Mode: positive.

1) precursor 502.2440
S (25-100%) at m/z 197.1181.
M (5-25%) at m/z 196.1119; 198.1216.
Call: Best ion formula, uncertain: C27H36NO8+. A better scan would help confirm this. Retention 243 s.

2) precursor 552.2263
S (25-100%) at m/z 197.1180 [C11H17O3+].
M (5-25%) at m/z 196.1119 [C14H14N+]; 198.1215.
W (0-5%) at m/z 263.0601.
Call: Best ion formula, uncertain: C23H38NO14+. A better scan would help confirm this. (p = 0.73). Retention 245 s.

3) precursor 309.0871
S (25-100%) at m/z 206.0831 [C14H10N2+•]; 263.0813 [C16H11N2O2+].
M (5-25%) at m/z 180.0808 [C13H10N+]; 205.0751 [C14H9N2+]; 207.0895; 234.0789; 235.0860 [C15H11N2O+]; 264.0853; 281.0904; 309.0844 [C17H13N2O4+ precursor].
W (0-5%) at m/z 183.1019; 197.1182; 208.0771; 217.0759 [C15H9N2+]; 221.0686; 232.0625; 236.0812; 292.2273.
Call: Likely Flazin, O=C(O)c1cc2c([nH]c3ccccc32)c(-c2ccc(CO)o2)n1 (C17H12N2O4, [M+H]+). Class: Harmala alkaloids. (p = 0.81). Retention 245 s.
Chance of each structure for C17H12N2O4 [M+H]+: Flazin, O=C(O)c1cc2c([nH]c3ccccc32)c(-c2ccc(CO)o2)n1 (0.81) | other (0.19)

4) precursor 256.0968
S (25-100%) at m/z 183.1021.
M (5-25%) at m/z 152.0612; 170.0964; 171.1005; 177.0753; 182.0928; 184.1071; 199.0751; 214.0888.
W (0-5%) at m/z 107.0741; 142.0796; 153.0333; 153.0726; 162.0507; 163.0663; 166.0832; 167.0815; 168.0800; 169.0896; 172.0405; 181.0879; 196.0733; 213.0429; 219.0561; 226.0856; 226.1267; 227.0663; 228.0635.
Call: Likely formula C15H13NO3 ([M+H]+, ion C15H14NO3+). Some main peaks are unassigned, so the spectrum may be mixed. Retention 248 s.

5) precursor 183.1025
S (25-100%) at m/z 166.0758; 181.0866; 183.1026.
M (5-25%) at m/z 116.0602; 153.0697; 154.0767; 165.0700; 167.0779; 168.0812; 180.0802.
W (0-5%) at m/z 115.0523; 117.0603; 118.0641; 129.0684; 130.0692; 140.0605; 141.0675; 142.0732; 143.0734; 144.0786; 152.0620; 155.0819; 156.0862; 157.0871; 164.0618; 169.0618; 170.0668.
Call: Neutral losses: NH3 to 166.0758. Retention 249 s.

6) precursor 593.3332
S (25-100%) at m/z 343.1652 [C19H23N2O4+]; 344.1714 [C19H24N2O4+•].
M (5-25%) at m/z 345.1761; 468.2489 [C26H34N3O5+]; 469.2538; 591.3151; 593.3312 [C33H45N4O6+ precursor].
W (0-5%) at m/z 466.2330; 467.2387.
Call: Likely formula C33H44N4O6 ([M+H]+, ion C33H45N4O6+). (p = 0.88). Retention 249 s.
Chance of each structure for C33H44N4O6 [M+H]+: CCC1=C(C)C(=O)NC1CC1=NC(=Cc2[nH]c(CC3NC(=O)C(CC)C3C)c(C)c2CCC(=O)O)C(CCC(=O)O)=C1C (in silico) (0.12) | CCC=C(C)C(Cc1[nH]c(C=C2N=C(CC3NC(=O)C(C)=C3CC)C(C)=C2CCC(=O)O)c(CCC(=O)O)c1C)NC=O (0.04) | other (0.84)

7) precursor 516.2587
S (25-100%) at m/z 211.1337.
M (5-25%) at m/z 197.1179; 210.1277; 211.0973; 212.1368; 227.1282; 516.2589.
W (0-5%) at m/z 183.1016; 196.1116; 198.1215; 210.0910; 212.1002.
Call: Best ion formula, uncertain: C28H38NO8+. A better scan would help confirm this. Retention 263 s.

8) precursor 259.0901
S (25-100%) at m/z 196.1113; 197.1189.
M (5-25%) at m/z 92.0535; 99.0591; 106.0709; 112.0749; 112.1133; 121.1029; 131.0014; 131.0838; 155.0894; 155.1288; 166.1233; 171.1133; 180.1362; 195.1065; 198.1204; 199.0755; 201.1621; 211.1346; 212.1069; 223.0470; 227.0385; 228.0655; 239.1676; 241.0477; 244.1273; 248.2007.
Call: Not annotated. Retention 265 s.

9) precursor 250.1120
S (25-100%) at m/z 134.0465 [C5H4N5+]; 182.0494 [C6H8N5S+].
M (5-25%) at m/z 165.0215; 166.0289; 183.0525; 183.1024; 184.0517; 196.1130; 197.1184.
W (0-5%) at m/z 107.0717; 109.0416; 119.0004; 119.0883; 126.0099; 135.0503; 140.0262; 149.9990; 152.0522 [C8H10NS+]; 167.0243; 177.0785; 180.0813; 182.0976; 184.1124; 194.0522; 195.0973; 196.0443; 198.1215; 231.0129.
Call: Likely formula C11H15N5S ([M+H]+, ion C11H16N5S+). A better scan would help confirm this. (p = 0.87). Retention 268 s.
Chance of each structure for C11H15N5S [M+H]+: N-(3-methylbut-2-enyl)-2-methylsulfanyl-7H-purin-6-amine, CSc1nc(NCC=C(C)C)c2[nH]cnc2n1 (0.13) | other (0.87)

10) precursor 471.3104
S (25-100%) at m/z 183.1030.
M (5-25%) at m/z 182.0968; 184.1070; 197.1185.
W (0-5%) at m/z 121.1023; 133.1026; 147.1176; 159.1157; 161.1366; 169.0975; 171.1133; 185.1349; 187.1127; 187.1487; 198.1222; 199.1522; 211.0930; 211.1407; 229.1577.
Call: The ion is C29H43O5+. A better scan would help confirm this. Retention 273 s.

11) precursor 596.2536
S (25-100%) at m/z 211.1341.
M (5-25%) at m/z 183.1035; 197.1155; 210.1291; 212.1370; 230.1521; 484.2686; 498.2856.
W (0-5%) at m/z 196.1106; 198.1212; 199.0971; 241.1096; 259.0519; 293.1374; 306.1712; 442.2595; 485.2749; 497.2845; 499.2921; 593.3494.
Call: Best ion formula, uncertain: C26H46NO10S2+. A better scan would help confirm this. Retention 276 s.

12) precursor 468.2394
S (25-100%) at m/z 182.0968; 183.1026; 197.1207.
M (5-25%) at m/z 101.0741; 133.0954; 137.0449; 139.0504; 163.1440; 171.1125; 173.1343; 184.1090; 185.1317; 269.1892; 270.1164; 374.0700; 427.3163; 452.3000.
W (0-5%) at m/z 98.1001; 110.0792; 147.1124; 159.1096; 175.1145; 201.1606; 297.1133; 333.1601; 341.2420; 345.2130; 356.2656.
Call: Small ions: 171.1125 C8H15N2O2+, 163.1440 C7H19N2O2+, 139.0504 C6H7N2O2+. Retention 277 s.

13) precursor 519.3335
S (25-100%) at m/z 119.0857 [C9H11+]; 159.1171 [C12H15+]; 173.1318 [C13H17+]; 175.1474 [C13H19+]; 183.1092; 185.1323 [C14H17+]; 187.1479 [C14H19+]; 189.1652; 191.1430 [C13H19O+]; 197.1190; 199.1480 [C15H19+]; 201.1674; 211.0981; 227.1280 [C12H19O4+]; 231.1368 [C15H19O2+]; 272.1330; 437.3062 [C29H41O3+].
M (5-25%) at m/z 145.1048; 157.1008 [C12H13+]; 161.1302; 186.1342; 193.1592 [C13H21O+]; 203.1446; 211.1427; 217.1604; 221.1550; 233.1527 [C15H21O2+]; 465.2963.
Call: Best ion formula, uncertain: C30H47O7+. A better scan would help confirm this. (p = 0.62). Retention 278 s.

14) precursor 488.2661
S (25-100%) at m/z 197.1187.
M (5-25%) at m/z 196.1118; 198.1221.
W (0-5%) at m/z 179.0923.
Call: Best ion formula, uncertain: C27H38NO7+. A better scan would help confirm this. Retention 279 s.

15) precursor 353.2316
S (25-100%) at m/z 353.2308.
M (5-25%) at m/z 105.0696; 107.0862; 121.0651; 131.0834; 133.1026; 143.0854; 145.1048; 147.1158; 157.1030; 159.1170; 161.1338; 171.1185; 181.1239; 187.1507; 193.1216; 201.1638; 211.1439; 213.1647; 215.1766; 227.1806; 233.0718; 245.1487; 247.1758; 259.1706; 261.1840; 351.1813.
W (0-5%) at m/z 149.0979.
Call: Best ion formula, uncertain: C20H33O5+. Retention 281 s.

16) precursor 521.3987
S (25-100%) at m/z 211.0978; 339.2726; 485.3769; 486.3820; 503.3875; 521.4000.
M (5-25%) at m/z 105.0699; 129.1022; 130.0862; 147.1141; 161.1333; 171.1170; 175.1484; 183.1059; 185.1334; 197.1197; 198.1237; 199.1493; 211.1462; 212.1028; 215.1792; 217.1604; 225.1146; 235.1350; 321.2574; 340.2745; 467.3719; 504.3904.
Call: Neutral losses: H2O to 503.3875, 2 H2O to 485.3769. Small ions: 171.1170 C13H15+, 130.0862 C6H12NO2+, 129.1022 C6H13N2O+, 105.0699 C8H9+. Retention 286 s.

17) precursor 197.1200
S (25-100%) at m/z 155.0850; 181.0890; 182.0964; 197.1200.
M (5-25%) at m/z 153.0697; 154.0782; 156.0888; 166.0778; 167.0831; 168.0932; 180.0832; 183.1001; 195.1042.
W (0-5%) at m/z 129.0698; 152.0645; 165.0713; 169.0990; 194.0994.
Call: Neutral losses: CH5N to 166.0778. Small ions: 155.0850 C12H11+. Retention 286 s.

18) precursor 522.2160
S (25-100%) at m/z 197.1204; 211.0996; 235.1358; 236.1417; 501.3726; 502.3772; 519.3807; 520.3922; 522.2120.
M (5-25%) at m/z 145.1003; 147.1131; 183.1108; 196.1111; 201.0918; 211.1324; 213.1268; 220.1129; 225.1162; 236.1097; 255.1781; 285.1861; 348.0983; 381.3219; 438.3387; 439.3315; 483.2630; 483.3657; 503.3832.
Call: Small ions: 147.1131 C6H15N2O2+. Retention 287 s.

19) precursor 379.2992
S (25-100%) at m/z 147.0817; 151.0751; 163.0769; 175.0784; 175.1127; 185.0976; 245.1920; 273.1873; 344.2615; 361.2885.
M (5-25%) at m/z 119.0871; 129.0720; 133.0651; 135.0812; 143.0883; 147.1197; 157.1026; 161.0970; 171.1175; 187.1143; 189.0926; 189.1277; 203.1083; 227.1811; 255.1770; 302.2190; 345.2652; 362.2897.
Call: Neutral losses: H2O to 361.2885, H2O + NH3 to 344.2615. Retention 289 s.

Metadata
Organism: Mus musculus
Mass spectrometer: impact
Study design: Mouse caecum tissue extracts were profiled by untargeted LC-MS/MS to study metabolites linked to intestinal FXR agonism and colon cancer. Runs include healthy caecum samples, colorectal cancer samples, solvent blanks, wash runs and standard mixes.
Health: healthy
Material: caecum tissue
Extract: methanol-water (1:1)
Method: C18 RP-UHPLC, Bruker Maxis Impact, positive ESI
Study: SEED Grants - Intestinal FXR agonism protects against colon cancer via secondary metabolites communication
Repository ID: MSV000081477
